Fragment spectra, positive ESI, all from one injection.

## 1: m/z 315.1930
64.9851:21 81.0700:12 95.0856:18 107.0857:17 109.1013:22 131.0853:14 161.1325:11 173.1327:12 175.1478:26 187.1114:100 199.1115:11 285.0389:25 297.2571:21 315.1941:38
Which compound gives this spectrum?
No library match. No confident formula. Fragments with one fitting formula: 173.1327 C13H17+, 161.1325 C12H17+, 131.0853 C10H11+, 109.1013 C8H13+, 107.0857 C8H11+, 95.0856 C7H11+, 81.0700 C6H9+. Retention time: 5.5 min.

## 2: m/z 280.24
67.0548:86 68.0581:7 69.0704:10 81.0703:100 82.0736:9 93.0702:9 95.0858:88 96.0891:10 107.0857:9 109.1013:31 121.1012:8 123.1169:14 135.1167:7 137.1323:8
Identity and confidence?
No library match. No confident formula. Fragments with one fitting formula: 137.1323 C10H17+, 123.1169 C9H15+, 109.1013 C8H13+, 107.0857 C8H11+, 95.0858 C7H11+, 93.0702 C7H9+, 81.0703 C6H9+, 69.0704 C5H9+, 67.0548 C5H7+. Retention time: 5.7 min.

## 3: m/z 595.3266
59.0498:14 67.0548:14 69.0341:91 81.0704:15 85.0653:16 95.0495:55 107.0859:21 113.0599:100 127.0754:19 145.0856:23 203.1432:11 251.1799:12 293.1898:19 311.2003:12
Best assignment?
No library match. No confident formula. Fragments with one fitting formula: 127.0754 C7H11O2+, 113.0599 C6H9O2+, 107.0859 C8H11+, 95.0495 C6H7O+, 85.0653 C5H9O+, 81.0704 C6H9+, 69.0341 C4H5O+, 67.0548 C5H7+, 59.0498 C3H7O+. Retention time: 5.8 min.

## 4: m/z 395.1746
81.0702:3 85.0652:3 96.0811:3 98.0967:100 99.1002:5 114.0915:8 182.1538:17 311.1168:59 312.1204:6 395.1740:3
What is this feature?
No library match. No confident formula. Fragments with one fitting formula: 114.0915 C6H12NO+, 98.0967 C6H12N+. Retention time: 5.6 min.

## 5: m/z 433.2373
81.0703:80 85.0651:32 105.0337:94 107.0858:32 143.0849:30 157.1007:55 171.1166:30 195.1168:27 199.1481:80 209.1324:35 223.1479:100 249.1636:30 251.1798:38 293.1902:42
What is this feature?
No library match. No confident formula. Fragments with one fitting formula: 171.1166 C13H15+, 157.1007 C12H13+, 107.0858 C8H11+, 85.0651 C5H9O+, 81.0703 C6H9+. Retention time: 5.7 min.

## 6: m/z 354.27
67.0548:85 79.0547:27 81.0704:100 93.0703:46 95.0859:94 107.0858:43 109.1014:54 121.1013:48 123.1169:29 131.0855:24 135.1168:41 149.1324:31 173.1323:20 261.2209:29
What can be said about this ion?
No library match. No confident formula. Fragments with one fitting formula: 149.1324 C11H17+, 131.0855 C10H11+, 123.1169 C9H15+, 109.1014 C8H13+, 107.0858 C8H11+, 95.0859 C7H11+, 93.0703 C7H9+, 81.0704 C6H9+, 79.0547 C6H7+, 67.0548 C5H7+. Retention time: 5.6 min.

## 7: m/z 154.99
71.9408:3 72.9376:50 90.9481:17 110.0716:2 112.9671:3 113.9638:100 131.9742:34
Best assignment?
Likely inorganic or metal-containing ion. (p = 0.80). Retention time: 5.8 min.

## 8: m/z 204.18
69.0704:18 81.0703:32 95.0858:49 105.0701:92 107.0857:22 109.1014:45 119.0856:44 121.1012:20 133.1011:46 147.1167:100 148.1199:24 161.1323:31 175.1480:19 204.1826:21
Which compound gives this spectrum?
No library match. No confident formula. Retention time: 5.8 min.

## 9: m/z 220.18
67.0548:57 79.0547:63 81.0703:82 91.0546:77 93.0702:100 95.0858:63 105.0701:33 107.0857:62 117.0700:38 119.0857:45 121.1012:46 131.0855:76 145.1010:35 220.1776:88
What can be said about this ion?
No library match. No confident formula. Fragments with one fitting formula: 131.0855 C10H11+, 119.0857 C9H11+, 117.0700 C9H9+, 107.0857 C8H11+, 105.0701 C8H9+, 95.0858 C7H11+, 93.0702 C7H9+, 91.0546 C7H7+, 81.0703 C6H9+, 79.0547 C6H7+, 67.0548 C5H7+. Commonly read as 91.0546 (benzyl or tropylium), though other structures fit. Retention time: 5.5 min.

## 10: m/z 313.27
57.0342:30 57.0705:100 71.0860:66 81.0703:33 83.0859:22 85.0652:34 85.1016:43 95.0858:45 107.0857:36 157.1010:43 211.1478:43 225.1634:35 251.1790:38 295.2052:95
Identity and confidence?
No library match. No confident formula. Fragments with one fitting formula: 107.0857 C8H11+, 95.0858 C7H11+, 85.1016 C6H13+, 85.0652 C5H9O+, 83.0859 C6H11+, 81.0703 C6H9+, 71.0860 C5H11+, 57.0705 C4H9+, 57.0342 C3H5O+. Retention time: 6.0 min.

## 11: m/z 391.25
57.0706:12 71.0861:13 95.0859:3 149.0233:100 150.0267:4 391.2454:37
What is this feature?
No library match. No confident formula. Fragments with one fitting formula: 71.0861 C5H11+, 57.0706 C4H9+. Retention time: 5.6 min.

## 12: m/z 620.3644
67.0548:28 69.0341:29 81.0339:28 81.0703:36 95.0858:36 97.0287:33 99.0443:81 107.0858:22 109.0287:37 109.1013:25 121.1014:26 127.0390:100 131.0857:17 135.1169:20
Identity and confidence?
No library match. No confident formula. Fragments with one fitting formula: 131.0857 C10H11+, 127.0390 C6H7O3+, 109.1013 C8H13+, 109.0287 C6H5O2+, 107.0858 C8H11+, 99.0443 C5H7O2+, 97.0287 C5H5O2+, 95.0858 C7H11+, 81.0703 C6H9+, 81.0339 C5H5O+, 69.0341 C4H5O+, 67.0548 C5H7+. Retention time: 5.5 min.

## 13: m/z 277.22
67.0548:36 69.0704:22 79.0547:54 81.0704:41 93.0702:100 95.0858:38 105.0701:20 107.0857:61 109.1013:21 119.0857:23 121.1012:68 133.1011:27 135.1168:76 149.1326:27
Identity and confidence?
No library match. No confident formula. Fragments with one fitting formula: 69.0704 C5H9+, 67.0548 C5H7+. Retention time: 5.5 min.

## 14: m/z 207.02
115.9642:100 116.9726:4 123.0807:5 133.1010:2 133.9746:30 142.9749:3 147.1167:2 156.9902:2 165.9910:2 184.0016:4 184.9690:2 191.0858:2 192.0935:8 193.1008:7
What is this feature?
Likely inorganic or metal-containing ion. A better scan would help confirm this. (p = 0.78). Retention time: 5.7 min.

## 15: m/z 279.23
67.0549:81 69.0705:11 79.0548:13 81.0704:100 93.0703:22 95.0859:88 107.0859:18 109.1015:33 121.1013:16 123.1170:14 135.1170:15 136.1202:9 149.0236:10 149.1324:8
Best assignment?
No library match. No confident formula. Fragments with one fitting formula: 149.1324 C11H17+, 79.0548 C6H7+, 69.0705 C5H9+, 67.0549 C5H7+. Retention time: 5.9 min.

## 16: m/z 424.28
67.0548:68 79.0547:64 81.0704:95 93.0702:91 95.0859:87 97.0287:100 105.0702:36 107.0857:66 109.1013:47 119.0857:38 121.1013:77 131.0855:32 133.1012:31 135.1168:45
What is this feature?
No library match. No confident formula. Fragments with one fitting formula: 131.0855 C10H11+, 119.0857 C9H11+, 109.1013 C8H13+, 107.0857 C8H11+, 105.0702 C8H9+, 97.0287 C5H5O2+, 95.0859 C7H11+, 93.0702 C7H9+, 81.0704 C6H9+, 79.0547 C6H7+, 67.0548 C5H7+. Retention time: 5.5 min.

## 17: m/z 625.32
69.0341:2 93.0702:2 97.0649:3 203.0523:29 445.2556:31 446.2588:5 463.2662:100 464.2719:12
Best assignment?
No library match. No confident formula. Retention time: 5.5 min.

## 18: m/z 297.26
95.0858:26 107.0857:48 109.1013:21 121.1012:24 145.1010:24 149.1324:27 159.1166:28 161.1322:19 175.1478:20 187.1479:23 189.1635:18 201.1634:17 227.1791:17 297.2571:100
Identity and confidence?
Possibly a dimer of the ion at 149.1324. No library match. No confident formula. Fragments with one fitting formula: 109.1013 C8H13+, 95.0858 C7H11+. Retention time: 6.1 min.

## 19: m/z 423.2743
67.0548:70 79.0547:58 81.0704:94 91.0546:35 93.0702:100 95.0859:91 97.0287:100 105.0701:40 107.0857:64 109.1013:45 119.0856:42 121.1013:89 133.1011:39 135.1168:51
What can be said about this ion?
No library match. No confident formula. Fragments with one fitting formula: 119.0856 C9H11+, 109.1013 C8H13+, 107.0857 C8H11+, 105.0701 C8H9+, 97.0287 C5H5O2+, 95.0859 C7H11+, 93.0702 C7H9+, 91.0546 C7H7+, 81.0704 C6H9+, 79.0547 C6H7+, 67.0548 C5H7+. Commonly read as 91.0546 (benzyl or tropylium), though other structures fit. Retention time: 5.5 min.

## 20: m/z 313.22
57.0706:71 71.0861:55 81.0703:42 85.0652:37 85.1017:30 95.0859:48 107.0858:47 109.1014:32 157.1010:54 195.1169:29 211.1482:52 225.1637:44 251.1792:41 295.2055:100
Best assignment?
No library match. No confident formula. Fragments with one fitting formula: 109.1014 C8H13+, 107.0858 C8H11+, 95.0859 C7H11+, 85.1017 C6H13+, 85.0652 C5H9O+, 81.0703 C6H9+, 71.0861 C5H11+, 57.0706 C4H9+. Retention time: 5.8 min.

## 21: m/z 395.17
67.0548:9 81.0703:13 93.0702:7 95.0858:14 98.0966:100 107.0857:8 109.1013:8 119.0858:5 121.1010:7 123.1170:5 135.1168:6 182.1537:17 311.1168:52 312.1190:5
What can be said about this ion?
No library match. No confident formula. Fragments with one fitting formula: 123.1170 C9H15+, 109.1013 C8H13+, 107.0857 C8H11+, 98.0966 C6H12N+, 95.0858 C7H11+, 93.0702 C7H9+, 81.0703 C6H9+, 67.0548 C5H7+. Retention time: 6.1 min.

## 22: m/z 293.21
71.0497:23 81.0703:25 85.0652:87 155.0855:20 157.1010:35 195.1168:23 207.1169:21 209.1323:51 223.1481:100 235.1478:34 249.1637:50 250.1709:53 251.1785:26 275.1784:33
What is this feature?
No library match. No confident formula. Fragments with one fitting formula: 85.0652 C5H9O+, 81.0703 C6H9+, 71.0497 C4H7O+. Retention time: 5.4 min.

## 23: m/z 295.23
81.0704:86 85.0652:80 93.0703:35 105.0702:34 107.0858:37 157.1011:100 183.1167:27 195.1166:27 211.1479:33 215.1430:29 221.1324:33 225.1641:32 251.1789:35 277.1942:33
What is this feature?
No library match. No confident formula. Fragments with one fitting formula: 93.0703 C7H9+, 85.0652 C5H9O+, 81.0704 C6H9+. Retention time: 5.9 min.

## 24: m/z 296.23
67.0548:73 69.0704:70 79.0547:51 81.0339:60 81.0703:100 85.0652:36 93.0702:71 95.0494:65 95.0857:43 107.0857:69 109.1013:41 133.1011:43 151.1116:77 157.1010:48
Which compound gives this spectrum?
The ion is C18H31O3+. What was isolated is the M+1 isotope of that ion. (p = 0.93). Retention time: 6.0 min.

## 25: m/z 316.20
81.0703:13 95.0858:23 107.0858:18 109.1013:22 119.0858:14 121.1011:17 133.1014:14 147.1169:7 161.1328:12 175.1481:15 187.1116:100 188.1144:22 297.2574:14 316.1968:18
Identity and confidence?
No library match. No confident formula. Fragments with one fitting formula: 161.1328 C12H17+, 119.0858 C9H11+, 109.1013 C8H13+, 107.0858 C8H11+, 95.0858 C7H11+, 81.0703 C6H9+. Retention time: 5.5 min.

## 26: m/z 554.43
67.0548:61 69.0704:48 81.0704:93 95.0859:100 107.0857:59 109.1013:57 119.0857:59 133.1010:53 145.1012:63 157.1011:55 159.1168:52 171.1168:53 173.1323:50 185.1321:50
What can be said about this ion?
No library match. No confident formula. Fragments with one fitting formula: 173.1323 C13H17+, 171.1168 C13H15+, 157.1011 C12H13+, 119.0857 C9H11+, 109.1013 C8H13+, 107.0857 C8H11+, 95.0859 C7H11+, 81.0704 C6H9+, 69.0704 C5H9+, 67.0548 C5H7+. Retention time: 5.4 min.

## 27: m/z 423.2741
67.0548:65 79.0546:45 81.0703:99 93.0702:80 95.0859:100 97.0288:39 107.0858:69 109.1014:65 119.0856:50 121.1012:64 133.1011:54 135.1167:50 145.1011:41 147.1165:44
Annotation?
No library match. No confident formula. Fragments with one fitting formula: 119.0856 C9H11+, 109.1014 C8H13+, 107.0858 C8H11+, 97.0288 C5H5O2+, 95.0859 C7H11+, 93.0702 C7H9+, 81.0703 C6H9+, 79.0546 C6H7+, 67.0548 C5H7+. Retention time: 5.9 min.

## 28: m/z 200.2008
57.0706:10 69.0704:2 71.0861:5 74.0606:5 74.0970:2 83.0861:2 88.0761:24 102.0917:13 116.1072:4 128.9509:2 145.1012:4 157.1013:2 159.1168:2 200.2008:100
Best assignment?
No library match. No confident formula. Fragments with one fitting formula: 116.1072 C6H14NO+, 102.0917 C5H12NO+, 88.0761 C4H10NO+, 83.0861 C6H11+, 74.0970 C4H12N+, 74.0606 C3H8NO+, 71.0861 C5H11+, 69.0704 C5H9+, 57.0706 C4H9+. Retention time: 5.4 min.

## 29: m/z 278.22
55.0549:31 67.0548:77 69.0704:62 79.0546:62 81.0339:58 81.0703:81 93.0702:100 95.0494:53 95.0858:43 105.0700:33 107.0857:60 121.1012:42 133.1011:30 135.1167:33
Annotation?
Best ion formula, uncertain: C18H29O2+. What was isolated is the M+1 isotope of that ion. (p = 0.64). Retention time: 6.0 min.

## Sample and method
Sample origin: Euphorbiaceae
Instrument: Q-Exactive Plus
Preparation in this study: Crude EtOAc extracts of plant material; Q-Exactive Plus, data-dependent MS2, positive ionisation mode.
Method: Q-Exactive Plus, ddMS2, positive mode
Extract: ethyl acetate
Material: plant crude extract
Setting: New Caledonia
Data set: New Caledonian Euphorbiaceae part1
